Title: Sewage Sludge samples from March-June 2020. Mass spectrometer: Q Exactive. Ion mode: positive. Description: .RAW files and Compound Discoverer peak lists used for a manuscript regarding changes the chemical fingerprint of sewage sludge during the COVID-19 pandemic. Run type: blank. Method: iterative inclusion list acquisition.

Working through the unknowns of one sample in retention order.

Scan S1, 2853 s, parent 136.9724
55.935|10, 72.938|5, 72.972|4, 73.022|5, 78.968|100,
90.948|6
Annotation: Candidate ion formulas, none certain: C3H5O2S2+ (46% of fragment height).

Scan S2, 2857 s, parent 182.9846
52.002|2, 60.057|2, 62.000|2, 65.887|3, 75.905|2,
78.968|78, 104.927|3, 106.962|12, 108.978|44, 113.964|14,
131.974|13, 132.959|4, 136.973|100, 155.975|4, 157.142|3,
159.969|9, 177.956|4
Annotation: Likely inorganic or metal-containing ion.

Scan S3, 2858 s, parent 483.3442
53.045|8, 53.053|8, 246.027|11, 329.173|62 (C18H26NaO4+), 462.550|15,
483.350|100 (C29H48NaO4+ (precursor))
Annotation: Likely formula C29H48O4 ([M+Na]+, ion C29H48NaO4+). Another ion of the same compound would help confirm this.

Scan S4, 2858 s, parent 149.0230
112.933|2, 121.029|16 (C7H5O2+ loss of CO), 149.023|100 (C8H5O3+ (precursor))
Annotation: Best ion formula, uncertain: C8H5O3+. A better scan would help confirm this.

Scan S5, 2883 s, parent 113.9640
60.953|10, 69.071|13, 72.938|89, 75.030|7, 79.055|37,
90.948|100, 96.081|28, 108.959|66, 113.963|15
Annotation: Probably not a sample metabolite as such: iron adduct ion, FeC2H4NO+.

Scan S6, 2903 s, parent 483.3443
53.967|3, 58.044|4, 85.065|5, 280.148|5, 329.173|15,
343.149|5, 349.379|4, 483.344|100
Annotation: Ion formula C29H48NaO4+; adduct and structure open. Another ion of the same compound would help confirm this.

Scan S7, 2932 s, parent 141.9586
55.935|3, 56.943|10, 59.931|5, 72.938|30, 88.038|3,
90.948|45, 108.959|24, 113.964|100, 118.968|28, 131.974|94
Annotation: Likely inorganic or metal-containing ion.

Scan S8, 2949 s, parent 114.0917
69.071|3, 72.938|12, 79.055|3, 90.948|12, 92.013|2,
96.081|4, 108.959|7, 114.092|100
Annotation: Best ion formula, uncertain: C6H12NO+.

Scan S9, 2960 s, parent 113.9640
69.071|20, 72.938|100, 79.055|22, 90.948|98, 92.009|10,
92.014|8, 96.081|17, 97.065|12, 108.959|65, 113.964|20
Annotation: Probably not a sample metabolite as such: iron adduct ion, FeC2H4NO+.

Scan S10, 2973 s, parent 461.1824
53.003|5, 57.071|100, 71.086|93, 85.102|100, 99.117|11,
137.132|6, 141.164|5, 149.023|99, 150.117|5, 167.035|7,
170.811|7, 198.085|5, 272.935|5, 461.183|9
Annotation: No annotation.

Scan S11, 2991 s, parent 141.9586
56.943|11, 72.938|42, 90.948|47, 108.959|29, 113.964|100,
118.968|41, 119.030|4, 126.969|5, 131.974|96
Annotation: Likely inorganic or metal-containing ion.

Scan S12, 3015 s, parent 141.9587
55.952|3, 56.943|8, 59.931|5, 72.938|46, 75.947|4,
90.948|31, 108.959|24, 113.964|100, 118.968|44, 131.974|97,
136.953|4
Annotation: Likely inorganic or metal-containing ion.

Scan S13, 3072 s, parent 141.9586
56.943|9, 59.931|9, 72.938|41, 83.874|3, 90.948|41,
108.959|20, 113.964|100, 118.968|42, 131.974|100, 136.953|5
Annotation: Likely inorganic or metal-containing ion.

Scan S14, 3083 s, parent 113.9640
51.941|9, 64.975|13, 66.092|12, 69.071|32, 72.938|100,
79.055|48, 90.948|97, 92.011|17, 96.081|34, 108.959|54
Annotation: Probably not a sample metabolite as such: iron adduct ion, FeC2H4NO+.

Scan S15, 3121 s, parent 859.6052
92.013|7, 323.310|5, 427.282|20, 441.298|100 (C26H42NaO4+), 455.312|13,
456.701|5, 484.340|5, 767.210|5
Annotation: Tentatively Diisononyl phthalate, CC(C)CCCCCCOC(=O)c1ccccc1C(=O)OCCCCCCC(C)C or a related isomer (C26H42O4, [2M+Na]+). Class: Benzene and substituted derivatives. Another ion of the same compound would help confirm this.

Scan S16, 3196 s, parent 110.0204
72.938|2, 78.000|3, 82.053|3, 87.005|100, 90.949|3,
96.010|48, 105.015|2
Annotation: Probably not a sample metabolite as such: magnesium adduct ion, MgC2H4N3O+.

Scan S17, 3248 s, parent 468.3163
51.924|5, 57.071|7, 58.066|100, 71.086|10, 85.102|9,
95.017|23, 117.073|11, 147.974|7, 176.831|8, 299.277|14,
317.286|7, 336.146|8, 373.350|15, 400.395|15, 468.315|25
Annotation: Not annotated.
